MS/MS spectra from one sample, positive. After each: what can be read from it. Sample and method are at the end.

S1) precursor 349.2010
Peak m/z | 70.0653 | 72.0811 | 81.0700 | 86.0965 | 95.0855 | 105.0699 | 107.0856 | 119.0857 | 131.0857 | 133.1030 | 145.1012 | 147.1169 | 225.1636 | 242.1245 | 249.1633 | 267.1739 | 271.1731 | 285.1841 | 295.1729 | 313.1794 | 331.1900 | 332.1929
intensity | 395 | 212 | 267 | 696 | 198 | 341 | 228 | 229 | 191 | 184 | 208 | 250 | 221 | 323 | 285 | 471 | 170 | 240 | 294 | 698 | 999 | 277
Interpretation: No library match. No formula scored well. Losses from the precursor: H2O to 331.1900, 2 H2O to 313.1794, CH2O2 + H2O to 285.1841. Low-mass fragments fit 147.1169 C11H15+, 145.1012 C11H13+, 131.0857 C10H11+, 119.0857 C9H11+, 107.0856 C8H11+, 105.0699 C8H9+, 95.0855 C7H11+, 86.0965 C5H12N+, 81.0700 C6H9+, 72.0811 C4H10N+, 70.0653 C4H8N+. Commonly read as 86.0965 (leucine or isoleucine immonium), 70.0653 (proline immonium), though other structures fit. RT 2.4 min.

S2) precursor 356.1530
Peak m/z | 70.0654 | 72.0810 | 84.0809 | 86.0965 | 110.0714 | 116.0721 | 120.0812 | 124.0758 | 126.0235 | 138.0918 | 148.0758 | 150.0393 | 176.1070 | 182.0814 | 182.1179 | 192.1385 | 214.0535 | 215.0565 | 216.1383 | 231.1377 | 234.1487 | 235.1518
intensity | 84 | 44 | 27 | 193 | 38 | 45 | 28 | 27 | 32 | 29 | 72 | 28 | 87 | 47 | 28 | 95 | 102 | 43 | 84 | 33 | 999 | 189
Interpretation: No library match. Candidate ion formulas, none certain: C17H26NO5S+, score 0.40. Low-mass fragments fit 86.0965 C5H12N+, 70.0654 C4H8N+. Commonly read as 86.0965 (leucine or isoleucine immonium), though other structures fit. RT 2.4 min.

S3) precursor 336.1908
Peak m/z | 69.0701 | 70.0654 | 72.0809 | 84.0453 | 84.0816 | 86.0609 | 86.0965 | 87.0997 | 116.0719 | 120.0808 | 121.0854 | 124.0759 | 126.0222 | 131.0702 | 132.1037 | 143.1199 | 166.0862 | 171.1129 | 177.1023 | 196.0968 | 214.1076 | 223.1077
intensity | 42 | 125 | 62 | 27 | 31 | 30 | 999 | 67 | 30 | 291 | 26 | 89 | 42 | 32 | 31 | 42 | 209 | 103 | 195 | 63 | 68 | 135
label | C5H9+ | C4H8N+ | C4H10N+ | - | - | - | C5H12N+ | - | - | C8H10N+ | - | C7H10NO+ | - | - | - | - | C9H12NO2+ loss of C8H14N2O2 | C8H15N2O2+ loss of C9H11NO2 | C10H13N2O+ loss of C7H13NO3 | C10H14NO3+ loss of C7H12N2O | C10H16NO4+ loss of C7H10N2 | C11H15N2O3+ loss of C6H11NO
Interpretation: [M+H]+ of C17H25N3O4; a weak lead is Ile-Gly-Phe, CCC(C)C(N)C(=O)NCC(=O)NC(Cc1ccccc1)C(=O)O or something close to it. Estimated probability 0.59. RT 2.4 min.
Chance of each structure for C17H25N3O4 [M+H]+: Ile-Gly-Phe, CCC(C)C(N)C(=O)NCC(=O)NC(Cc1ccccc1)C(=O)O, p=0.59 | Leu-Gly-Phe, CC(C)CC(N)C(=O)NCC(=O)NC(Cc1ccccc1)C(=O)O, p=0.15 | something else, p=0.26

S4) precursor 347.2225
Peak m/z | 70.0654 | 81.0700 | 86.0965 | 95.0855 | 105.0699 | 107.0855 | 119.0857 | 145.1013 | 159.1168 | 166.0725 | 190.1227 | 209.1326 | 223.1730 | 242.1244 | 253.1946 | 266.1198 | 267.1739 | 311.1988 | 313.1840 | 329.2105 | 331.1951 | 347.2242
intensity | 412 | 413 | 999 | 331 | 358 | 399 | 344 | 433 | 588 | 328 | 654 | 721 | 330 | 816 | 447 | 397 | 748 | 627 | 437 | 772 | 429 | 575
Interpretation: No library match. No formula scored well. Low-mass fragments fit 159.1168 C12H15+, 145.1013 C11H13+, 119.0857 C9H11+, 107.0855 C8H11+, 105.0699 C8H9+, 95.0855 C7H11+, 86.0965 C5H12N+, 81.0700 C6H9+, 70.0654 C4H8N+. Commonly read as 86.0965 (leucine or isoleucine immonium), 70.0654 (proline immonium), though other structures fit. RT 2.5 min.

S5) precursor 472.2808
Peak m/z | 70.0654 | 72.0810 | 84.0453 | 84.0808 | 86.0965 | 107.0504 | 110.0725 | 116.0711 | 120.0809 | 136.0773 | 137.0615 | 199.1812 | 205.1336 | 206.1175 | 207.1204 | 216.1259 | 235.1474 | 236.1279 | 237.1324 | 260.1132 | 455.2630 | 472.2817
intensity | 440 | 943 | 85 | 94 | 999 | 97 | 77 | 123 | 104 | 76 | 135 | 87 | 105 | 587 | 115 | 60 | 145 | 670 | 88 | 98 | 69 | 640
label | C4H8N+ | C4H10N+ | C4H6NO+ | C5H10N+ | C5H12N+ | - | - | C5H10NO2+ | C8H10N+ | - | - | C11H23N2O+ | C12H17N2O+ | C12H16NO2+ | - | - | C18H19+ | C13H18NO3+ | - | - | - | C26H38N3O5+ precursor
Interpretation: Likely formula C26H37N3O5 ([M+H]+, ion C26H38N3O5+). This scan alone may not settle the call. Estimated probability 0.87. RT 2.5 min.
Chance of each structure for C26H37N3O5 [M+H]+: COc1cc(CCC(=O)NCCCN(CCCCN)C(=O)CCc2ccc(O)cc2)ccc1O (in silico), p=0.10 | COc1cc(CCC(=O)N(CCCCN)CCCNC(=O)CCc2ccc(O)cc2)ccc1O (in silico), p=0.04 | something else, p=0.86

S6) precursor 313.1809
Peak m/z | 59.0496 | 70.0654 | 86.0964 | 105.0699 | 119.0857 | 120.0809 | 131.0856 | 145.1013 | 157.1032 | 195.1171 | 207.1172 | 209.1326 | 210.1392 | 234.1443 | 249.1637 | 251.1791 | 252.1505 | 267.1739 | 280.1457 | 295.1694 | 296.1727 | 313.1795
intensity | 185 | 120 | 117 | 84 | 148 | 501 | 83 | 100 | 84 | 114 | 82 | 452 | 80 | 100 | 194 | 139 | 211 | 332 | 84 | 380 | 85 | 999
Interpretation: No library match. No formula scored well. Losses from the precursor: H2O to 295.1694, CH2O2 + H2O to 249.1637. Low-mass fragments fit 145.1013 C11H13+, 131.0856 C10H11+, 120.0809 C8H10N+, 119.0857 C9H11+, 105.0699 C8H9+, 86.0964 C5H12N+, 70.0654 C4H8N+, 59.0496 C3H7O+. Commonly read as 120.0809 (phenylalanine immonium), 86.0964 (leucine or isoleucine immonium), 70.0654 (proline immonium), though other structures fit. RT 2.5 min.

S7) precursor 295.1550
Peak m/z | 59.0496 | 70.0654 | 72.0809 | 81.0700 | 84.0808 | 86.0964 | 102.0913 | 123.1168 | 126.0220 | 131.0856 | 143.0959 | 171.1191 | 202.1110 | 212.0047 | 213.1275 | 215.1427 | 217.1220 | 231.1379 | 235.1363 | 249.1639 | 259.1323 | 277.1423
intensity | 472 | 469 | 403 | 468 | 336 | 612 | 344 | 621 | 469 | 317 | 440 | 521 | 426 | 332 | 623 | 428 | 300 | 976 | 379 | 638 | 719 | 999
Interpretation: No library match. No formula scored well. Losses from the precursor: CH2O2 + H2O to 231.1379. Low-mass fragments fit 131.0856 C10H11+, 123.1168 C9H15+, 86.0964 C5H12N+, 84.0808 C5H10N+, 81.0700 C6H9+, 72.0809 C4H10N+, 70.0654 C4H8N+, 59.0496 C3H7O+. Commonly read as 86.0964 (leucine or isoleucine immonium), 84.0808 (lysine or pipecolate immonium), 70.0654 (proline immonium), though other structures fit. RT 2.5 min.

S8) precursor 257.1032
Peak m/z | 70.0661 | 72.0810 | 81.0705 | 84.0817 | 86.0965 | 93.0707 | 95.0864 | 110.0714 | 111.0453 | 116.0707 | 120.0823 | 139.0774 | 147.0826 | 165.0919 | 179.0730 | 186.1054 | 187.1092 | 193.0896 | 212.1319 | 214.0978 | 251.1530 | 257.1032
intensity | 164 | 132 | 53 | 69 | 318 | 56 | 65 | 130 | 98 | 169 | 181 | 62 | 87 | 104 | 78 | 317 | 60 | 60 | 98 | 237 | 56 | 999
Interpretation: Tentative composition C13H13N4O2+. RT 2.5 min.

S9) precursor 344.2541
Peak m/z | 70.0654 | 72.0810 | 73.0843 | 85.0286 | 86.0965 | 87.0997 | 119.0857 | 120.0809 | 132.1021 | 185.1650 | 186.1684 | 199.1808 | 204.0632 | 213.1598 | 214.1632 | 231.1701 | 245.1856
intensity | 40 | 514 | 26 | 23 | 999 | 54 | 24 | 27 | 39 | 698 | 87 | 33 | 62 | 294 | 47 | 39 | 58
label | C4H8N+ | C4H10N+ | - | - | C5H12N+ | - | - | - | - | C10H21N2O+ loss of C7H13NO3 | - | - | - | C11H21N2O2+ loss of C6H13NO2 | - | - | C12H25N2O3+ loss of C5H9NO
Interpretation: [M+H]+ of C17H33N3O4; a weak lead is Val-Leu-Ile, CCC(C)C(NC(=O)C(CC(C)C)NC(=O)C(N)C(C)C)C(=O)O or something close to it. Estimated probability 0.52. RT 2.5 min.
Chance of each structure for C17H33N3O4 [M+H]+: Val-Ile-Ile, CCC(C)C(NC(=O)C(NC(=O)C(N)C(C)C)C(C)CC)C(=O)O, p=0.06 | Val-Ile-Leu, CCC(C)C(NC(=O)C(N)C(C)C)C(=O)NC(CC(C)C)C(=O)O, p=0.04 | Val-Leu-Ile, CCC(C)C(NC(=O)C(CC(C)C)NC(=O)C(N)C(C)C)C(=O)O, p=0.03 | something else, p=0.87

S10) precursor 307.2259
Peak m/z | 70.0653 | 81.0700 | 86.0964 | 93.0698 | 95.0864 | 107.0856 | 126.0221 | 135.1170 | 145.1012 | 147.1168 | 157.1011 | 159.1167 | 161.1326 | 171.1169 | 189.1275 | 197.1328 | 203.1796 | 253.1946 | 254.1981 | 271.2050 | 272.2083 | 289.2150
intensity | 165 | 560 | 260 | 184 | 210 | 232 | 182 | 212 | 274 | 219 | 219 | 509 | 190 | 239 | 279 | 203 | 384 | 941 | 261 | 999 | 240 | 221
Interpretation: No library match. No formula scored well. Losses from the precursor: H2O to 289.2150, 2 H2O to 271.2050, 3 H2O to 253.1946. Low-mass fragments fit 161.1326 C12H17+, 159.1167 C12H15+, 147.1168 C11H15+, 145.1012 C11H13+, 135.1170 C10H15+, 107.0856 C8H11+, 95.0864 C7H11+, 93.0698 C7H9+, 86.0964 C5H12N+, 81.0700 C6H9+, 70.0653 C4H8N+. Commonly read as 86.0964 (leucine or isoleucine immonium), 70.0653 (proline immonium), though other structures fit. RT 2.5 min.

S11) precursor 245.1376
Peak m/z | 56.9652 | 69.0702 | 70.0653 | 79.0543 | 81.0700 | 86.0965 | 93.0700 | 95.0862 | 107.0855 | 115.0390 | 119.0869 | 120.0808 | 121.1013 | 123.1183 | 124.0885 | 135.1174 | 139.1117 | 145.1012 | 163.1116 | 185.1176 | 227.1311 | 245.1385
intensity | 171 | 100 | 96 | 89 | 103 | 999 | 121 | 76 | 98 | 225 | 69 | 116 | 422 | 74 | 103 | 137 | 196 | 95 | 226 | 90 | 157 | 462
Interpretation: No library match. No formula scored well. Low-mass fragments fit 145.1012 C11H13+, 135.1174 C10H15+, 121.1013 C9H13+, 120.0808 C8H10N+, 115.0390 C5H7O3+, 107.0855 C8H11+, 95.0862 C7H11+, 93.0700 C7H9+, 86.0965 C5H12N+, 81.0700 C6H9+, 79.0543 C6H7+, 70.0653 C4H8N+, 69.0702 C5H9+. Commonly read as 86.0965 (leucine or isoleucine immonium), though other structures fit. RT 2.5 min.

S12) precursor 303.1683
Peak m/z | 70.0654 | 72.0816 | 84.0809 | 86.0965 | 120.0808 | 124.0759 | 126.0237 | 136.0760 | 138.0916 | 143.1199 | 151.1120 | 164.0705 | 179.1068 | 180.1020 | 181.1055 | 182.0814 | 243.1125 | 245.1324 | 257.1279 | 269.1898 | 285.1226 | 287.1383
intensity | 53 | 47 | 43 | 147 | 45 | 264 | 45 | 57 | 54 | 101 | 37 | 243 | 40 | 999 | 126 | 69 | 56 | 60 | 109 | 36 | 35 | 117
label | C4H8N+ | C4H10N+ | C5H10N+ | C5H12N+ | C8H10N+ loss of C9H13NO3 | C7H10NO+ loss of C10H13NO2 | - | C8H10NO+ loss of C9H13NO2 | C8H12NO+ loss of C9H11NO2 | - | - | C9H10NO2+ loss of C8H13NO | - | C10H14NO2+ loss of C7H9NO | - | C9H12NO3+ loss of C8H11N | C14H15N2O2+ loss of C3H8O | - | C15H17N2O2+ loss of C2H6O | - | - | C16H19N2O3+ loss of CH4
Interpretation: Tentative composition C17H23N2O3+. This scan alone may not settle the call. Estimated probability 0.72. RT 2.5 min.

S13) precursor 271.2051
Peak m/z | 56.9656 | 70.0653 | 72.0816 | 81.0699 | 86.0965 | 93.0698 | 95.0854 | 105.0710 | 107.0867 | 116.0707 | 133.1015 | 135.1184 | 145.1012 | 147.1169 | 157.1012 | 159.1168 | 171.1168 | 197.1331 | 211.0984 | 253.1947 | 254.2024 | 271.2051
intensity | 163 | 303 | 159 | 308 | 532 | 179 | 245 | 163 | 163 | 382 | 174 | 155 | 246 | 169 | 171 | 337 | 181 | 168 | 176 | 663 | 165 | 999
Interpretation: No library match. No formula scored well. Losses from the precursor: H2O to 253.1947. Low-mass fragments fit 171.1168 C13H15+, 159.1168 C12H15+, 157.1012 C12H13+, 147.1169 C11H15+, 145.1012 C11H13+, 133.1015 C10H13+, 95.0854 C7H11+, 93.0698 C7H9+, 81.0699 C6H9+, 70.0653 C4H8N+. Commonly read as 70.0653 (proline immonium), though other structures fit. RT 2.5 min.

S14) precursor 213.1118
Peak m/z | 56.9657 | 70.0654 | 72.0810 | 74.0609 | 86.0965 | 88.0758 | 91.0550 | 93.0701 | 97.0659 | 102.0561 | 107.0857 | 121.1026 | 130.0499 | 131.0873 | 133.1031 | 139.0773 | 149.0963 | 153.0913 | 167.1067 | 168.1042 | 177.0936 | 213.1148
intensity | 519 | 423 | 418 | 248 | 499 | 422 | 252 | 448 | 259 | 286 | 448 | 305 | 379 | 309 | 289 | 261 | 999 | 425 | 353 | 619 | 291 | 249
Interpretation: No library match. No formula scored well. Losses from the precursor: CH2O2 to 167.1067, C2H4O2 to 153.0913, CH2O2 + H2O to 149.0963. Low-mass fragments fit 149.0963 C10H13O+, 107.0857 C8H11+, 93.0701 C7H9+, 91.0550 C7H7+, 88.0758 C4H10NO+, 74.0609 C3H8NO+, 72.0810 C4H10N+, 70.0654 C4H8N+. Commonly read as 91.0550 (benzyl or tropylium), 70.0654 (proline immonium), though other structures fit. RT 2.5 min.

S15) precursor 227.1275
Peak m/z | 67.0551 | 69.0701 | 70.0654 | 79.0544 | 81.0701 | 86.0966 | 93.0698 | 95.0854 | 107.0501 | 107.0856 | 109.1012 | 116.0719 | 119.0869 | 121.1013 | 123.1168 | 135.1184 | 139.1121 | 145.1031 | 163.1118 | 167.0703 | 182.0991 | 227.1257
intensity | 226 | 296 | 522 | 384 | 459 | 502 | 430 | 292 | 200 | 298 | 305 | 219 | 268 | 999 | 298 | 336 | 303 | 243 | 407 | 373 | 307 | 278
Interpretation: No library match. No formula scored well. Losses from the precursor: CH2O2 + H2O to 163.1118, C5H8O4 to 95.0854, C6H10O4 to 81.0701. Low-mass fragments fit 139.1121 C9H15O+, 123.1168 C9H15+, 121.1013 C9H13+, 109.1012 C8H13+, 107.0856 C8H11+, 107.0501 C7H7O+, 95.0854 C7H11+, 93.0698 C7H9+, 86.0966 C5H12N+, 81.0701 C6H9+, 79.0544 C6H7+, 70.0654 C4H8N+, 69.0701 C5H9+, 67.0551 C5H7+. Commonly read as 86.0966 (leucine or isoleucine immonium), 70.0654 (proline immonium), though other structures fit. RT 2.5 min.

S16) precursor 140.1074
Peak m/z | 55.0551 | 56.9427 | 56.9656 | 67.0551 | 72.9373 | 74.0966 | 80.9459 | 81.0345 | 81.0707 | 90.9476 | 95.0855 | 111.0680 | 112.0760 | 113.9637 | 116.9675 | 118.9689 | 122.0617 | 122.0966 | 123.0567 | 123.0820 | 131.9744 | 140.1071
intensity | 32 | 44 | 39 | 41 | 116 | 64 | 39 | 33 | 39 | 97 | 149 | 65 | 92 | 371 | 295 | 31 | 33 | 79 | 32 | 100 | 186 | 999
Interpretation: Tentative composition C8H14NO+. RT 2.5 min.

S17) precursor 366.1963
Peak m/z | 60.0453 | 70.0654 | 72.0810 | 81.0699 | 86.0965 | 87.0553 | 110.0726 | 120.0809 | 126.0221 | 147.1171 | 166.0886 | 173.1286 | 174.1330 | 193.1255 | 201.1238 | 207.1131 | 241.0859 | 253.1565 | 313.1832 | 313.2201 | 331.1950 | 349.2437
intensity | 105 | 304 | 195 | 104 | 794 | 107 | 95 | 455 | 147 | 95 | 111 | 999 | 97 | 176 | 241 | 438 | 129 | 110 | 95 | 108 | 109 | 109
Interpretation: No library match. No formula scored well. Low-mass fragments fit 147.1171 C11H15+, 120.0809 C8H10N+, 87.0553 C3H7N2O+, 86.0965 C5H12N+, 81.0699 C6H9+, 72.0810 C4H10N+, 70.0654 C4H8N+, 60.0453 C2H6NO+. Commonly read as 120.0809 (phenylalanine immonium), 86.0965 (leucine or isoleucine immonium), 70.0654 (proline immonium), though other structures fit. RT 2.5 min.

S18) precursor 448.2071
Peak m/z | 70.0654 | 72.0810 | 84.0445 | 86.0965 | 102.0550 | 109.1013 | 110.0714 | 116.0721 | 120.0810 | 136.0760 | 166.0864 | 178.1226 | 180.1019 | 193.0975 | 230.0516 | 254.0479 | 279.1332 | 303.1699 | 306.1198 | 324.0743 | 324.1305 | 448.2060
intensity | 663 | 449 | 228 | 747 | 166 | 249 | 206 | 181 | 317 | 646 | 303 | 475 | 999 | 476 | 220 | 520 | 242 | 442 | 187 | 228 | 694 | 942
label | C4H8N+ | C4H10N+ | C4H6NO+ | C5H12N+ | C4H8NO2+ | C8H13+ | C5H8N3+ | - | C8H10N+ | C8H10NO+ | C9H12NO2+ | C11H16NO+ | C10H14NO2+ | - | - | - | - | - | - | - | - | C20H31N3NaO7+ precursor
Interpretation: Tentative composition C20H31N3NaO7+. This ion alone may not settle the call. Estimated probability 0.52. RT 2.5 min.

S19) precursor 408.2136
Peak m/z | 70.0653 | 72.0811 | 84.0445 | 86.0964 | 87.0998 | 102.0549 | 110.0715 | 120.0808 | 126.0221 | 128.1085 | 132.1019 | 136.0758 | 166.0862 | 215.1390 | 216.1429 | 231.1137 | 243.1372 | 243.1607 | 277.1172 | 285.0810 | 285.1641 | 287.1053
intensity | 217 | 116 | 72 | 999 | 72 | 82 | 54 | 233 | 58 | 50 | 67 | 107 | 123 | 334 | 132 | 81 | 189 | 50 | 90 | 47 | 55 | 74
label | C4H8N+ | C4H10N+ | C4H6NO+ | C5H12N+ | - | C4H8NO2+ | C5H8N3+ | C8H10N+ | - | - | C6H14NO2+ | C8H10NO+ | C9H12NO2+ | C10H19N2O3+ loss of C10H11NO3 | - | C13H15N2O2+ loss of C7H15NO4 | C16H19O2+ loss of C4H11N3O4 | - | C14H17N2O4+ loss of C6H13NO2 | - | - | -
Interpretation: [M+H]+ of C20H29N3O6; a weak lead is Ile-Glu-Phe, CCC(C)C(N)C(=O)NC(CCC(=O)O)C(=O)NC(Cc1ccccc1)C(=O)O or something close to it. Estimated probability 0.52. RT 2.5 min.
Chance of each structure for C20H29N3O6 [M+H]+: Ile-Glu-Phe, CCC(C)C(N)C(=O)NC(CCC(=O)O)C(=O)NC(Cc1ccccc1)C(=O)O, p=0.34 | Leu-Glu-Phe, CC(C)CC(N)C(=O)NC(CCC(=O)O)C(=O)NC(Cc1ccccc1)C(=O)O, p=0.09 | Glu-Ile-Phe, CCC(C)C(NC(=O)C(N)CCC(=O)O)C(=O)NC(Cc1ccccc1)C(=O)O, p=0.04 | something else, p=0.53

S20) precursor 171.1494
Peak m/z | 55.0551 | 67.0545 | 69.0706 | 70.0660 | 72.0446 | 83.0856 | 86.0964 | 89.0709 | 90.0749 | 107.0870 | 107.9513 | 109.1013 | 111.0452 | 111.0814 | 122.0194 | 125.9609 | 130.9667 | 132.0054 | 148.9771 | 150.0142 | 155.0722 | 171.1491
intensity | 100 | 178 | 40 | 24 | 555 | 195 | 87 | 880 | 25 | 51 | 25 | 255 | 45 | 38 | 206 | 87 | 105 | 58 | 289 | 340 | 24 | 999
label | C4H7+ loss of C5H12N2O | C5H7+ loss of C4H12N2O | C5H9+ loss of C4H10N2O | - | C3H6NO+ loss of C6H13N | C6H11+ loss of C3H8N2O | C5H12N+ loss of C4H7NO | C3H9N2O+ loss of C6H10 | - | - | - | C8H13+ loss of CH6N2O | - | C7H11O+ loss of C2H8N2 | - | - | - | - | - | - | - | C9H19N2O+ precursor
Interpretation: [M+H]+ of C9H18N2O; best candidate, uncertain: 3-Cyclohexyl-1,1-dimethylurea, CN(C)C(=O)NC1CCCCC1. Estimated probability 0.61. RT 2.5 min.
Chance of each structure for C9H18N2O [M+H]+: 3-Cyclohexyl-1,1-dimethylurea, CN(C)C(=O)NC1CCCCC1, p=0.61 | something else, p=0.39

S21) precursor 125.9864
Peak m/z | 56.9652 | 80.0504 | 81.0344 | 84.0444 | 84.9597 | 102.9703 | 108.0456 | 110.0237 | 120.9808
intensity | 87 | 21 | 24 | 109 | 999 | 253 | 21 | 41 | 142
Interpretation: Likely calcium adduct ion: CaC3H4NO2+. Estimated probability 0.65. RT 2.5 min.

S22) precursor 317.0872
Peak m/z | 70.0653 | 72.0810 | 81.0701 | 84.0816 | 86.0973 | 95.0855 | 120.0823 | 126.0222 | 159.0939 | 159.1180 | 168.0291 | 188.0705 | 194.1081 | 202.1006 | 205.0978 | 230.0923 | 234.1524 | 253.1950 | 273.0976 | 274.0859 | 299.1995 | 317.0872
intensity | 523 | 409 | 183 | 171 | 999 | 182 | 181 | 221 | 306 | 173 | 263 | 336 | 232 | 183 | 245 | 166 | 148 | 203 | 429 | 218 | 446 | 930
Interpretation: Tentative composition C14H13N4O5+. This spectrum alone may not be enough to confirm it. RT 2.6 min.

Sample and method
Species: Mus musculus
Acquired on: Q-Exactive
Preparation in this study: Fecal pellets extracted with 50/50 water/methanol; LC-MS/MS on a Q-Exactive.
Sample: dose: 4 weeks; setting: In chamber; latitude and longitude as deposited: 32.84 N, 117.26 W; cage: 10; treatment: intermittent hypoxia (IHH); medium: high-fat diet; genotype: LDLR knockout; material: feces; time: collection 7; extract: 50/50 water/methanol
Data set: Mouse Fecal Metabolites
